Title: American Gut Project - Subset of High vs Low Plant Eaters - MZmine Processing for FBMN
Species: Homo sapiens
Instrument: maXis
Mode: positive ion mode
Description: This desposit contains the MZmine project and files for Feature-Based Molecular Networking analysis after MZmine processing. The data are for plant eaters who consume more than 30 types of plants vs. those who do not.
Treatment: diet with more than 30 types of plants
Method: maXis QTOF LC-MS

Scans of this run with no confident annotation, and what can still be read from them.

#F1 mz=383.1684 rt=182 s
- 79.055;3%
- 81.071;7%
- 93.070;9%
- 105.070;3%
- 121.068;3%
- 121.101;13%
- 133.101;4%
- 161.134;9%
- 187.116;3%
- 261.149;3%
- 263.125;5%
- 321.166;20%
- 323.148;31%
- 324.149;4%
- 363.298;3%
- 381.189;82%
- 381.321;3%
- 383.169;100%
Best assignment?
Ion C17H28NaO8+, likely [M+Na]+ of C17H28O8; structure open.

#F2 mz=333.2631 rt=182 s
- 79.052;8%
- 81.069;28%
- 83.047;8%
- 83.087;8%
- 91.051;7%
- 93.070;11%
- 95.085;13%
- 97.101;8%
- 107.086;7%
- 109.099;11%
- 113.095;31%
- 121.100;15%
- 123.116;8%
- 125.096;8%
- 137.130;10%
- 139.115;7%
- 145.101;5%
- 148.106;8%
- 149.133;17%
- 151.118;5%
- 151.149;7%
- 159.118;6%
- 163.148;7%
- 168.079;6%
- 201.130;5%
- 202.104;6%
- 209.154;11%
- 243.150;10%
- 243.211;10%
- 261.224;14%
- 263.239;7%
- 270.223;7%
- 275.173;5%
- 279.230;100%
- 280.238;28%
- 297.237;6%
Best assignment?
Ion formula C18H37O5+; adduct and structure open.

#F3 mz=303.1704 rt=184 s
- 86.098;2%
- 93.070;6% (C7H9+)
- 112.075;8% (C6H10NO+)
- 121.100;7%
- 122.101;3%
- 123.042;9%
- 124.077;3%
- 148.074;2%
- 166.086;6% (C9H12NO2+)
- 170.097;3% (C12H12N+)
- 179.127;2%
- 180.100;4%
- 183.096;3%
- 184.099;3%
- 185.106;2% (C12H13N2+)
- 187.123;3% (C12H15N2+)
- 198.126;2%
- 199.127;3%
- 200.133;2%
- 212.093;2%
- 213.103;6%
- 214.105;3%
- 215.117;8% (C13H15N2O+ (C4H8O2 lost))
- 215.154;3% (C14H19N2+ (C3H4O3 lost))
- 226.124;2%
- 227.119;6%
- 228.126;4% (C14H16N2O+•)
- 229.132;3% (C14H17N2O+ (C3H6O2 lost))
- 230.139;3%
- 243.148;36% (C15H19N2O+ (C2H4O2 lost))
- 244.150;3%
- 251.203;3%
- 285.162;3%
- 287.137;6% (C16H19N2O3+ (CH4 lost))
- 301.155;14%
- 303.171;100% (precursor)
What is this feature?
Ion formula probably C17H23N2O3+.
